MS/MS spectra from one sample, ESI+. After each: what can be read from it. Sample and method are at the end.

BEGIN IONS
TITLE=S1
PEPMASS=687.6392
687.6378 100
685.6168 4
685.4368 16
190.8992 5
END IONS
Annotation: The ion is C42H84N2NaO3+. Another ion of the same compound would help confirm this. Retention 11.3 min.

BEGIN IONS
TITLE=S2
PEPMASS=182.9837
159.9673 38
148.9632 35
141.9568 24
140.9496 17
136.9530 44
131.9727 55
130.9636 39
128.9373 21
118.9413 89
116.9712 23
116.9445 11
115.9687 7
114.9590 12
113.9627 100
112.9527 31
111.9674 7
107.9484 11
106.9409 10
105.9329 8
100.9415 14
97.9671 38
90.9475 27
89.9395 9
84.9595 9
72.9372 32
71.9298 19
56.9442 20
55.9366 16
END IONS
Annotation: Likely inorganic or metal-containing ion. Retention 13.4 min.

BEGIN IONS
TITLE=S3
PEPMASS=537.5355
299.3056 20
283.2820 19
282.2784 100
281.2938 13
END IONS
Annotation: [M+H]+ of C34H68N2O2; a weak lead is N-[2-(hexadecanoylamino)ethyl]hexadecanamide, CCCCCCCCCCCCCCCC(=O)NCCNC(=O)CCCCCCCCCCCCCCC or something close to it. Class: Fatty Acyls. Retention 12.0 min.
Peaks:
- 281.2938 = C18H37N2+
- 282.2784 = C18H36NO+
- 299.3056 = C18H39N2O+
Structure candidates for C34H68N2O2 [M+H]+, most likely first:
- 68% N-[2-(hexadecanoylamino)ethyl]hexadecanamide, CCCCCCCCCCCCCCCC(=O)NCCNC(=O)CCCCCCCCCCCCCCC
- 32% none of these

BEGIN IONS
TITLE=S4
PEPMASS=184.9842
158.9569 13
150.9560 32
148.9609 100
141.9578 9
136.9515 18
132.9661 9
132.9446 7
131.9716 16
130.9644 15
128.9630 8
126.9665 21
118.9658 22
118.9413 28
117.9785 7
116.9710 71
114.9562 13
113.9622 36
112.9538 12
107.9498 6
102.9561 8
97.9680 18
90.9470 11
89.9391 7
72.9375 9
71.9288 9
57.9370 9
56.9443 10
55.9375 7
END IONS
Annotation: Likely inorganic or metal-containing ion. Retention 13.3 min.

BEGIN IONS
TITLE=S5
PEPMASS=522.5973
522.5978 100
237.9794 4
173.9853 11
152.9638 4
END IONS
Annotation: Tentative composition C36H76N+. A better scan would help confirm this. Retention 12.9 min.

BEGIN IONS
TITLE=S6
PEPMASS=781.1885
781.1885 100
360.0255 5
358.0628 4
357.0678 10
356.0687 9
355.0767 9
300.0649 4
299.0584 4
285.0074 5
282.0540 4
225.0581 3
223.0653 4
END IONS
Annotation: Likely siloxane background ion. Retention 10.5 min.

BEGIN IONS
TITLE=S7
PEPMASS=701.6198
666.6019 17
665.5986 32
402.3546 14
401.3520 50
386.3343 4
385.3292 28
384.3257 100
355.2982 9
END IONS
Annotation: Tentative composition C44H81N2O4+. Class: Fatty Acyls. Retention 9.6 min.
Peaks:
- 384.3257 = C26H42NO+
- 401.3520 = C26H45N2O+
- 665.5986 = C44H77N2O2+ (2 H2O lost)
Structure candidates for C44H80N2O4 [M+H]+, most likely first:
- 28% CCCCCCC(O)CCCCCCCCCCC(=O)NCc1cccc(CNC(=O)CCCCCCCCCCC(O)CCCCCC)c1
- 17% CCCCCCC(O)CCCCCCCCCCC(=O)NCc1ccc(CNC(=O)CCCCCCCCCCC(O)CCCCCC)cc1
- 3% CCCCCCCC(O)CCCCCCCCCC(=O)NCc1cccc(CNC(=O)CCCCCCCCCC(O)CCCCCCC)c1
- 52% none of these

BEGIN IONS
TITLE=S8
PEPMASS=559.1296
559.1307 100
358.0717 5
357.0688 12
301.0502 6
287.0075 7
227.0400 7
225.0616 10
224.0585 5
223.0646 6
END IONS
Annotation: Likely siloxane background ion. A better scan would help confirm this. Retention 8.9 min.

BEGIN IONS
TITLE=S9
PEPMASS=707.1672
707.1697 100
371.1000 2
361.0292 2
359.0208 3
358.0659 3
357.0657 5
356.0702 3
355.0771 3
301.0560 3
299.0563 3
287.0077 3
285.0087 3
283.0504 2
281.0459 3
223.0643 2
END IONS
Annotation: Likely siloxane background ion. A better scan would help confirm this. Retention 10.0 min.

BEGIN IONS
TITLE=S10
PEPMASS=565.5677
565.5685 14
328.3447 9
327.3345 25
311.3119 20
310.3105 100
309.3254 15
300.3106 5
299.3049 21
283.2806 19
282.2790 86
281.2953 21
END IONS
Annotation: [M+H]+ of C36H72N2O2; a weak lead is N-[2-(hexadecanoylamino)ethyl]octadecanamide, CCCCCCCCCCCCCCCCCC(=O)NCCNC(=O)CCCCCCCCCCCCCCC or something close to it. Class: Fatty Acyls. Retention 9.1 min.
Peaks:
- 281.2953 = C18H37N2+
- 282.2790 = C18H36NO+
- 299.3049 = C18H39N2O+
- 309.3254 = C20H41N2+
- 310.3105 = C20H40NO+
- 565.5685 = C36H73N2O2+ (precursor)
Structure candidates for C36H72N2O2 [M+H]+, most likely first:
- 52% N-[2-(hexadecanoylamino)ethyl]octadecanamide, CCCCCCCCCCCCCCCCCC(=O)NCCNC(=O)CCCCCCCCCCCCCCC
- 48% none of these

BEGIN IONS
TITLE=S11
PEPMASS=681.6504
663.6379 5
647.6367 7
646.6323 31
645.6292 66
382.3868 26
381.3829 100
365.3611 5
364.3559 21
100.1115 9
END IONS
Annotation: [M+H]+ of C42H84N2O4; a weak lead is CCCCCCC(O)CCCCCCCCCCC(=O)NCCCCCCNC(=O)CCCCCCCCCCC(O)CCCCCC or something close to it. Class: Fatty Acyls. Retention 9.6 min.
Peaks:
- 100.1115 = C6H14N+
- 364.3559 = C24H46NO+
- 381.3829 = C24H49N2O+
- 645.6292 = C42H81N2O2+ (2 H2O lost)
- 663.6379 = C42H83N2O3+ (H2O lost)
Structure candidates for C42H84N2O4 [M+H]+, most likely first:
- 51% CCCCCCC(O)CCCCCCCCCCC(=O)NCCCCCCNC(=O)CCCCCCCCCCC(O)CCCCCC
- 4% CCCCCCCCC(O)CCCCCCCCC(=O)NCCCCCCNC(=O)CCCCCCCCC(O)CCCCCCCC
- 45% none of these

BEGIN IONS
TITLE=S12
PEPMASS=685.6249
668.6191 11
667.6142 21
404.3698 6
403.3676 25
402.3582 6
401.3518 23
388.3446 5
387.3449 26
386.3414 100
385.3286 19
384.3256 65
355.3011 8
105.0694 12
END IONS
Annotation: Tentative composition C44H81N2O3+. Retention 11.1 min.
Peaks:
- 105.0694 = C8H9+
- 355.3011 = C25H39O+
- 384.3256 = C26H42NO+
- 386.3414 = C26H44NO+
- 401.3518 = C26H45N2O+
- 403.3676 = C26H47N2O+
- 667.6142 = C44H79N2O2+ (H2O lost)
- 668.6191 = C44H80N2O2+•
Structure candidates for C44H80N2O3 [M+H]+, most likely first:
- 26% CCCCCCCCCCCCCCCCCC(=O)NCc1cccc(CNC(=O)CCCCCCCCCCC(O)CCCCCC)c1
- 74% none of these

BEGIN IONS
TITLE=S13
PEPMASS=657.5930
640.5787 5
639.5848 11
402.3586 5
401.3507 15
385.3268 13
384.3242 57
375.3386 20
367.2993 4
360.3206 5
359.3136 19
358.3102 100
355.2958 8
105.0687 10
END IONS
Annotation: Tentative composition C42H77N2O3+. Retention 10.5 min.
Peaks:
- 355.2958 = C20H39N2O3+
- 358.3102 = C24H40NO+
- 375.3386 = C24H43N2O+
- 384.3242 = C26H42NO+
- 401.3507 = C26H45N2O+
- 639.5848 = C42H75N2O2+ (H2O lost)

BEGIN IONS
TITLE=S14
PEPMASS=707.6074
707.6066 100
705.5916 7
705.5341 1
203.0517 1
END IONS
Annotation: Tentative composition C44H84ClN2S+. A better scan would help confirm this. Retention 11.1 min.

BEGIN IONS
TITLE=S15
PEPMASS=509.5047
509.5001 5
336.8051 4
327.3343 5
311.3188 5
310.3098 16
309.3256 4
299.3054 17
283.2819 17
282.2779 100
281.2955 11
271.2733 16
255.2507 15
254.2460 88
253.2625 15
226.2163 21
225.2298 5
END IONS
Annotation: [M+H]+ of C32H64N2O2; a weak lead is N-[2-(tetradecanoylamino)ethyl]hexadecanamide, CCCCCCCCCCCCCCCC(=O)NCCNC(=O)CCCCCCCCCCCCC or something close to it. Class: Fatty Acyls. Retention 11.2 min.
Peaks:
- 226.2163 = C14H28NO+
- 253.2625 = C16H33N2+
- 271.2733 = C16H35N2O+
- 281.2955 = C18H37N2+
- 282.2779 = C18H36NO+
- 299.3054 = C18H39N2O+
- 309.3256 = C20H41N2+
- 310.3098 = C20H40NO+
- 509.5001 = C32H65N2O2+ (precursor)
Structure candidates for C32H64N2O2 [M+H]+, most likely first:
- 50% N-[2-(tetradecanoylamino)ethyl]hexadecanamide, CCCCCCCCCCCCCCCC(=O)NCCNC(=O)CCCCCCCCCCCCC
- 50% none of these

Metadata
Mass spectrometer: maXis
Study design: Beverage samples (teas, coffees, juices, sodas, milks, beers, wines, fermented drinks) were profiled by untargeted LC-MS/MS after ethanol extraction. The study catalogues food metabolomes for a food ontology; there is no treatment design.
This injection: run type: blank; method: C18 UHPLC, positive mode, maXis Impact
Title: GFOP - Food - Beverage - plate28 beverage
Keywords: food, beverage, GFOP
